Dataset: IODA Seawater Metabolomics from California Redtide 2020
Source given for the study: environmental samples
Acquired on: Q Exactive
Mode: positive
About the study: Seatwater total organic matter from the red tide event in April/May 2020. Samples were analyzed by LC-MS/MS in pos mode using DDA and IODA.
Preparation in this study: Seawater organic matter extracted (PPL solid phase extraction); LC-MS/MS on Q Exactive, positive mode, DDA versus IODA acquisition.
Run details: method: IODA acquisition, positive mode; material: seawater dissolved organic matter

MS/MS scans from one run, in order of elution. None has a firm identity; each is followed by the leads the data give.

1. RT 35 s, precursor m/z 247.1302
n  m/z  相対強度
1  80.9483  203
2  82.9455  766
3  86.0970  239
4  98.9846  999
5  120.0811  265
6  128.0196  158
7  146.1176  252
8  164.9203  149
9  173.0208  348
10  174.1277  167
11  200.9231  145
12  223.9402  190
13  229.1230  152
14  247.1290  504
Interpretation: Small ions: 174.1277 C12H16N+, 146.1176 C7H16NO2+, 86.0970 C5H12N+.

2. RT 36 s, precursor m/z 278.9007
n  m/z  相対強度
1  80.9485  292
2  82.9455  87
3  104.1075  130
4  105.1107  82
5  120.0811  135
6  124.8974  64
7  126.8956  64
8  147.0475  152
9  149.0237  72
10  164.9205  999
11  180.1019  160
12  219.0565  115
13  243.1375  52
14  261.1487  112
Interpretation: Unassigned.

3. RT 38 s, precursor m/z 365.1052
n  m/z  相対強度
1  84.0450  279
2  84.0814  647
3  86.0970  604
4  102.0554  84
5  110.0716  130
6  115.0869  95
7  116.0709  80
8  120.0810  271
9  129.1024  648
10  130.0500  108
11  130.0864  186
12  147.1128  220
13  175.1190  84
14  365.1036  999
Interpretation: Tentative formulas, best first: C10H17N6O9+, score 0.10. Small ions: 147.1128 C6H15N2O2+, 130.0864 C6H12NO2+, 130.0500 C5H8NO3+, 129.1024 C6H13N2O+, 120.0810 C8H10N+, 116.0709 C5H10NO2+, 115.0869 C5H11N2O+, 110.0716 C5H8N3+, 102.0554 C4H8NO2+, 86.0970 C5H12N+, 84.0814 C5H10N+, 84.0450 C4H6NO+.

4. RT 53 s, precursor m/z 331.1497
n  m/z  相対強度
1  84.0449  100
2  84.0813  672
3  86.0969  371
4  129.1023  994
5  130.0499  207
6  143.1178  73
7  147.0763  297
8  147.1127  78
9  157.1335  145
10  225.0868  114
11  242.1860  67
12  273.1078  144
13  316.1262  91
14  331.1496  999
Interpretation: Ion C14H23N2O7+, likely [M+H]+ of C14H22N2O7; structure open. Class: Carboxylic acids and derivatives. A better scan would help confirm this.
Fragment ions: m/z 331.1496 precursor | m/z 273.1078 C11H17N2O6+ | m/z 225.0868 C10H13N2O4+ | m/z 157.1335 C8H17N2O+ | m/z 147.1127 C6H15N2O2+ | m/z 147.0763 C5H11N2O3+ | m/z 143.1178 C7H15N2O+ | m/z 130.0499 C5H8NO3+ | m/z 129.1023 C6H13N2O+ | m/z 86.0969 C5H12N+ | m/z 84.0813 C5H10N+ | m/z 84.0449 C4H6NO+
Ranked candidates for C14H22N2O7 [M+H]+: Euhalothece-362, COC1=C(NC(C)C(=O)O)CC(O)(CO)CC1=NC=C(O)CO 0.07 | COC1=C(NCCCC(=O)O)CC(O)(CO)CC1=NCC(=O)O 0.07 | COC1=C(NC=CCO)CC(O)(CO)CC1=NC(CO)C(=O)O (in silico) 0.04 | other 0.82

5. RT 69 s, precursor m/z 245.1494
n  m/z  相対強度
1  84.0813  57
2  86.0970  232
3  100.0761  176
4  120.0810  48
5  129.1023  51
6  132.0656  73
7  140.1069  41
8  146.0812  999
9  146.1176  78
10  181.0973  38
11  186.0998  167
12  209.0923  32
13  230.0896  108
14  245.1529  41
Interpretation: Ion C11H21N2O4+, likely [M+H]+ of C11H20N2O4; structure open. Class: Carboxylic acids and derivatives.
Fragment ions: m/z 146.1176 C7H16NO2+ | m/z 146.0812 C6H12NO3+ | m/z 140.1069 C8H14NO+ | m/z 132.0656 C5H10NO3+ | m/z 129.1023 C6H13N2O+ | m/z 120.0810 C8H10N+ | m/z 100.0761 C5H10NO+ | m/z 86.0970 C5H12N+ | m/z 84.0813 C5H10N+

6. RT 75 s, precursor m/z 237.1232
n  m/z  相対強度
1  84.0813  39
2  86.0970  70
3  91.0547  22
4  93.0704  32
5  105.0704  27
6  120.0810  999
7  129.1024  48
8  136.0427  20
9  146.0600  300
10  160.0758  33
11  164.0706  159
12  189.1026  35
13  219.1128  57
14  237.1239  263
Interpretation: Ion C12H17N2O3+, likely [M+H]+ of C12H16N2O3; structure open. A better scan would help confirm this.
Fragment ions: m/z 237.1239 precursor | m/z 219.1128 C12H15N2O2+ | m/z 164.0706 C9H10NO2+ | m/z 146.0600 C9H8NO+ | m/z 129.1024 C6H13N2O+ | m/z 120.0810 C8H10N+ | m/z 86.0970 C5H12N+

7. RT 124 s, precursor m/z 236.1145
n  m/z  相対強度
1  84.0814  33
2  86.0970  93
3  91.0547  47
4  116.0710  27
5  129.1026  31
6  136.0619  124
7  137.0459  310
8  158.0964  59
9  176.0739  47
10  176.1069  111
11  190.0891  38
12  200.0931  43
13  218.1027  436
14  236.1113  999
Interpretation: Small ions: 158.0964 C11H12N+, 137.0459 C5H5N4O+, 136.0619 C5H6N5+, 129.1026 C6H13N2O+, 116.0710 C5H10NO2+, 91.0547 C7H7+, 86.0970 C5H12N+, 84.0814 C5H10N+.

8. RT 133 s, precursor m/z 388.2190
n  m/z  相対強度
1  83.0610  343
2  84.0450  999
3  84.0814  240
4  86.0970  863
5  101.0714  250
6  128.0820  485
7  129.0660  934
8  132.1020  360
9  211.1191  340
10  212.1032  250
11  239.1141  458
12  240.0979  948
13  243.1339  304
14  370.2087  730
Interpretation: Tentatively Gln-Gln-Ile, CCC(C)C(NC(=O)C(CCC(N)=O)NC(=O)C(N)CCC(N)=O)C(=O)O or a related isomer (C16H29N5O6, [M+H]+).
Fragment ions: m/z 370.2087 C16H28N5O5+ | m/z 243.1339 C11H19N2O4+ | m/z 240.0979 C10H14N3O4+ | m/z 239.1141 C10H15N4O3+ | m/z 212.1032 C9H14N3O3+ | m/z 211.1191 C9H15N4O2+ | m/z 132.1020 C6H14NO2+ | m/z 129.0660 C5H9N2O2+ | m/z 128.0820 C5H10N3O+ | m/z 101.0714 C4H9N2O+ | m/z 86.0970 C5H12N+ | m/z 84.0814 C5H10N+ | m/z 84.0450 C4H6NO+ | m/z 83.0610 C4H7N2+
Ranked candidates for C16H29N5O6 [M+H]+: Gln-Gln-Leu, CC(C)CC(NC(=O)C(CCC(N)=O)NC(=O)C(N)CCC(N)=O)C(=O)O 0.28 | Gln-Gln-Ile, CCC(C)C(NC(=O)C(CCC(N)=O)NC(=O)C(N)CCC(N)=O)C(=O)O 0.15 | other 0.57

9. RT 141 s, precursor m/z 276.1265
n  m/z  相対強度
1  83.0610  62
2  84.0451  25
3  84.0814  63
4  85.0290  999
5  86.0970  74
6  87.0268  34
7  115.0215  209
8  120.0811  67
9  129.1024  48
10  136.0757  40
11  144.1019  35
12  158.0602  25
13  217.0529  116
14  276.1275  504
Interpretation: Ion formula probably C12H22NO4S+.
Fragment ions: m/z 276.1275 precursor | m/z 217.0529 C9H13O4S+ | m/z 136.0757 C8H10NO+ | m/z 120.0811 C8H10N+ | m/z 115.0215 C5H7OS+ | m/z 86.0970 C5H12N+ | m/z 85.0290 C4H5O2+ | m/z 84.0814 C5H10N+

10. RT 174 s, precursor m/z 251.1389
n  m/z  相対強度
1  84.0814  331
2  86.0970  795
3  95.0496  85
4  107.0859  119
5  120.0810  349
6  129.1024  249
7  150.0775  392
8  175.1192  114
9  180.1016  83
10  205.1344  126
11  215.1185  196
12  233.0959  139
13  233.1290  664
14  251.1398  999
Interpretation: Ion C13H19N2O3+, likely [M+H]+ of C13H18N2O3; structure open.
Fragment ions: m/z 251.1398 precursor | m/z 233.1290 C13H17N2O2+ | m/z 215.1185 C13H15N2O+ | m/z 205.1344 C12H17N2O+ | m/z 180.1016 C10H14NO2+ | m/z 129.1024 C6H13N2O+ | m/z 120.0810 C8H10N+ | m/z 107.0859 C8H11+ | m/z 95.0496 C6H7O+ | m/z 86.0970 C5H12N+ | m/z 84.0814 C5H10N+

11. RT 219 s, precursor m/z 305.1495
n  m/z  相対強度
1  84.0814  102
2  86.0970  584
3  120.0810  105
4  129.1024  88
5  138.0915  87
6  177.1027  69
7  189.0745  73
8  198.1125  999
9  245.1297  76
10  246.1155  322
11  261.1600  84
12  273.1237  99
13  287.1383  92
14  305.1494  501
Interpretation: Ion formula probably C16H21N2O4+.
Fragment ions: m/z 305.1494 precursor | m/z 287.1383 C16H19N2O3+ | m/z 273.1237 C15H17N2O3+ | m/z 261.1600 C15H21N2O2+ | m/z 198.1125 C10H16NO3+ | m/z 177.1027 C10H13N2O+ | m/z 138.0915 C8H12NO+ | m/z 129.1024 C6H13N2O+ | m/z 120.0810 C8H10N+ | m/z 86.0970 C5H12N+ | m/z 84.0814 C5H10N+

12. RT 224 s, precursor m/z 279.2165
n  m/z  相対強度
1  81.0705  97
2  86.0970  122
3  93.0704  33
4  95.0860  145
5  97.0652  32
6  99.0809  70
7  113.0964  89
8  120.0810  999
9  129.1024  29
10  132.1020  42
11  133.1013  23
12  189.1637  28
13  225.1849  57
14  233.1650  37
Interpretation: Small ions: 120.0810 C8H10N+, 95.0860 C7H11+, 86.0970 C5H12N+, 81.0705 C6H9+.

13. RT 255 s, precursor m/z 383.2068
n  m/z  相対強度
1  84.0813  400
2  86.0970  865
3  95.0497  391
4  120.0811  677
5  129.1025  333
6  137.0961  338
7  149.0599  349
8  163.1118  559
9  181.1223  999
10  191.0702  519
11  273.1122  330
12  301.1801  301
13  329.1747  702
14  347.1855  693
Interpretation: Precursor loses 2 H2O to 347.1855, 3 H2O to 329.1747. Small ions: 163.1118 C11H15O+, 137.0961 C9H13O+, 129.1025 C6H13N2O+, 120.0811 C8H10N+, 95.0497 C6H7O+, 86.0970 C5H12N+, 84.0813 C5H10N+.

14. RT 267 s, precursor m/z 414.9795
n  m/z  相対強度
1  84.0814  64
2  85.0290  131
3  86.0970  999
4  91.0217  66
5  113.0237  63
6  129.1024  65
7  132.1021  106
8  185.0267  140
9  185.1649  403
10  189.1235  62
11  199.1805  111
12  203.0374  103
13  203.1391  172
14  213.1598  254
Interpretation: Small ions: 132.1021 C6H14NO2+, 129.1024 C6H13N2O+, 113.0237 C5H5O3+, 86.0970 C5H12N+, 85.0290 C4H5O2+, 84.0814 C5H10N+.

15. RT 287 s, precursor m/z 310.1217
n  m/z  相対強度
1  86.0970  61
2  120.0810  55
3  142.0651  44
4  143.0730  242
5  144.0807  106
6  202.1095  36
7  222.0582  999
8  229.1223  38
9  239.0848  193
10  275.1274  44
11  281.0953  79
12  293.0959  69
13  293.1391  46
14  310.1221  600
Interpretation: Likely metal adduct ion.

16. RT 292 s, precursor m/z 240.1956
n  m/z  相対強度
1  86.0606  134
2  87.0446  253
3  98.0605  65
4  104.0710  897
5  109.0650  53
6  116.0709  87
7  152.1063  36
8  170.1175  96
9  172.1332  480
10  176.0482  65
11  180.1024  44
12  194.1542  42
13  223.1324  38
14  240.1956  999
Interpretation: Ion C14H26NO2+, likely [M+H]+ of C14H25NO2; structure open.
Fragment ions: m/z 240.1956 precursor | m/z 194.1542 C12H20NO+ | m/z 172.1332 C9H18NO2+ | m/z 170.1175 C9H16NO2+ | m/z 152.1063 C9H14NO+ | m/z 116.0709 C5H10NO2+ | m/z 109.0650 C7H9O+ | m/z 104.0710 C4H10NO2+ | m/z 98.0605 C5H8NO+ | m/z 87.0446 C4H7O2+ | m/z 86.0606 C4H8NO+
Ranked candidates for C14H25NO2 [M+H]+: CC(C)=CCN(CC=C(C)C)CCCC(=O)O (in silico) 0.11 | other 0.89

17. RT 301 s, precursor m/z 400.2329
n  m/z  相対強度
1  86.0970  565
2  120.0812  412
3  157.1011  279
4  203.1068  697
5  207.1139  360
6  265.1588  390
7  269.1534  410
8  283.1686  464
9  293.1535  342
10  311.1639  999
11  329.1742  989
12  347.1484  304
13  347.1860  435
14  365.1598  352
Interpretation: Ion formula probably C20H34NO7+. A better scan would help confirm this.
Fragment ions: m/z 347.1860 C20H27O5+ | m/z 329.1742 C20H25O4+ | m/z 311.1639 C20H23O3+ | m/z 283.1686 C19H23O2+ | m/z 269.1534 C18H21O2+ | m/z 265.1588 C19H21O+ | m/z 203.1068 C13H15O2+ | m/z 157.1011 C12H13+

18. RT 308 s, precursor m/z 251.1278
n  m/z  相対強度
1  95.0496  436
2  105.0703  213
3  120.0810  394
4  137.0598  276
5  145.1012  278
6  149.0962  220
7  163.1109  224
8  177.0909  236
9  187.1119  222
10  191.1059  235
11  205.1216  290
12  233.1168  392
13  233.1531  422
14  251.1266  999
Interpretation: Precursor loses H2O to 233.1168, CH2O2 to 205.1216, C2H4O2 to 191.1059, CH2O2 + H2O to 187.1119. Small ions: 149.0962 C10H13O+, 120.0810 C8H10N+, 105.0703 C8H9+, 95.0496 C6H7O+.

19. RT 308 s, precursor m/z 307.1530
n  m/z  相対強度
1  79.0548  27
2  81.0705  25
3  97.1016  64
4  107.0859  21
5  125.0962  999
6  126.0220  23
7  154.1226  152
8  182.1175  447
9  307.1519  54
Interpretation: Ion formula probably C17H23O5+. A better scan would help confirm this.
Fragment ions: m/z 307.1519 precursor | m/z 125.0962 C8H13O+ | m/z 97.1016 C7H13+

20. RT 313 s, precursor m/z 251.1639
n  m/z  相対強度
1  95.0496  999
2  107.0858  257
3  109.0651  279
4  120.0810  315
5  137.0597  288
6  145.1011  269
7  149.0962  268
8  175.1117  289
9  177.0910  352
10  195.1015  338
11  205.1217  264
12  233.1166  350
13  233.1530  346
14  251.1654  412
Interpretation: Precursor loses H2O to 233.1530, C2H6O to 205.1217, C4H8 to 195.1015. Small ions: 149.0962 C10H13O+, 109.0651 C7H9O+, 107.0858 C8H11+, 95.0496 C6H7O+.

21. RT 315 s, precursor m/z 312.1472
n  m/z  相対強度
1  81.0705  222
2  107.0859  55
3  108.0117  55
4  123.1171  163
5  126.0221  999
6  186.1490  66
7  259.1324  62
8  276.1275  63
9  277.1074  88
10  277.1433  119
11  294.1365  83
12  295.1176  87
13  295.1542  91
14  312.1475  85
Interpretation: Tentative formulas, best first: C12H26NO6S+, score 0.45. Small ions: 123.1171 C9H15+, 107.0859 C8H11+.

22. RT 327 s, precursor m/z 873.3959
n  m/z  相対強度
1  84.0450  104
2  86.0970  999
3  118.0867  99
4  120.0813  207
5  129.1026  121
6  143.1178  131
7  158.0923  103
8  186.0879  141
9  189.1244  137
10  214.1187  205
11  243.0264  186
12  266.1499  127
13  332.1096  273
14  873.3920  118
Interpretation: Small ions: 158.0923 C6H12N3O2+, 143.1178 C7H15N2O+, 129.1026 C6H13N2O+, 120.0813 C8H10N+, 118.0867 C5H12NO2+, 86.0970 C5H12N+, 84.0450 C4H6NO+.

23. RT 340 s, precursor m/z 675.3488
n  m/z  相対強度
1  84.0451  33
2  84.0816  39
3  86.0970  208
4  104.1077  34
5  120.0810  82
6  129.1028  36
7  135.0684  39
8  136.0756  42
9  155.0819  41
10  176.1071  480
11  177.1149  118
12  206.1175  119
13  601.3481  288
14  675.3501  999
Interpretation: Tentative formulas, best first: C35H51N2O11+, score 0.26. Precursor loses C2H2O3 to 601.3481. Small ions: 155.0819 C7H11N2O2+, 136.0756 C8H10NO+, 129.1028 C6H13N2O+, 120.0810 C8H10N+, 86.0970 C5H12N+.

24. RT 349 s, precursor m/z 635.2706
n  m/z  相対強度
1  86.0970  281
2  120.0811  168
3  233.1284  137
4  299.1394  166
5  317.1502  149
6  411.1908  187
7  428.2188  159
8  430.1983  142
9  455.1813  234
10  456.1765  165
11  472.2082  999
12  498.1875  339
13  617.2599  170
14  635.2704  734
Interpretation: Tentative formulas, best first: C33H39N4O9+, score 0.35. Precursor loses H2O to 617.2599. Small ions: 120.0811 C8H10N+, 86.0970 C5H12N+.

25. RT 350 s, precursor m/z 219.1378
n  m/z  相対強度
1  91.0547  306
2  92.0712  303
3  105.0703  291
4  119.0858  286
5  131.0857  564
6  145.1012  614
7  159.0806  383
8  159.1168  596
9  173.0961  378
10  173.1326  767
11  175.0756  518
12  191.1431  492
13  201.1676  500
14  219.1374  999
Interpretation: Precursor loses CO to 191.1431, CH2O2 to 173.1326, C2H6O to 173.0961, C2H4O2 to 159.1168. Small ions: 173.1326 C13H17+, 159.1168 C12H15+, 119.0858 C9H11+, 105.0703 C8H9+, 91.0547 C7H7+.

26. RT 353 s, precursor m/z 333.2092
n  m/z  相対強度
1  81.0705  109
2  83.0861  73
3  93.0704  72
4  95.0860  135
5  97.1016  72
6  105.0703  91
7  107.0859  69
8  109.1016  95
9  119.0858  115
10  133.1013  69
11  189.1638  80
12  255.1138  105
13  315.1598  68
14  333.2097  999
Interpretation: Tentative formulas, best first: C17H33O4S+, score 0.81. Top candidate: [M+H]+ of C17H32O4S. If C17H33O4S+: fragment formulas: 189.1638 C14H21+, 119.0858 C9H11+, 109.1016 C8H13+, 107.0859 C8H11+, 105.0703 C8H9+, 97.1016 C7H13+, 95.0860 C7H11+, 93.0704 C7H9+, 83.0861 C6H11+, 81.0705 C6H9+.

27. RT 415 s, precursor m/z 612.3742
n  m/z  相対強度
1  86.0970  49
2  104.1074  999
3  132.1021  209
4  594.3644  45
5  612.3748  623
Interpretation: Tentative formulas, best first: C32H54NO10+, score 0.88. If C32H54NO10+: main product ions: 594.3644 C32H52NO9+, 132.1021 C6H14NO2+, 104.1074 C5H14NO+, 86.0970 C5H12N+.

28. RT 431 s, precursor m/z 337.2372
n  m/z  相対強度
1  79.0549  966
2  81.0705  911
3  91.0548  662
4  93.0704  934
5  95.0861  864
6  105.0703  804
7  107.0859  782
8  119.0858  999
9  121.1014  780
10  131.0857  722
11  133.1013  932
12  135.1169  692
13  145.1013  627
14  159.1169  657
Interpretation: Ion C20H33O4+, likely [M+H]+ of C20H32O4; structure open.
Fragment ions: m/z 159.1169 C12H15+ | m/z 135.1169 C10H15+ | m/z 119.0858 C9H11+ | m/z 107.0859 C8H11+ | m/z 105.0703 C8H9+ | m/z 95.0861 C7H11+ | m/z 93.0704 C7H9+ | m/z 91.0548 C7H7+ | m/z 81.0705 C6H9+ | m/z 79.0549 C6H7+

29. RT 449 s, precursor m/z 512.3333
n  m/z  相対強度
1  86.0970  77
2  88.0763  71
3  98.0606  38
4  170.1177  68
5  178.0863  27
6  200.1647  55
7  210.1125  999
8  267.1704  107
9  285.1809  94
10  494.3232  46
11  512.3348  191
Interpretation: Ion formula probably C26H46N3O7+.
Fragment ions: m/z 512.3348 precursor | m/z 494.3232 C26H44N3O6+ | m/z 285.1809 C14H25N2O4+ | m/z 267.1704 C14H23N2O3+ | m/z 210.1125 C11H16NO3+ | m/z 200.1647 C11H22NO2+ | m/z 170.1177 C9H16NO2+ | m/z 88.0763 C4H10NO+ | m/z 86.0970 C5H12N+
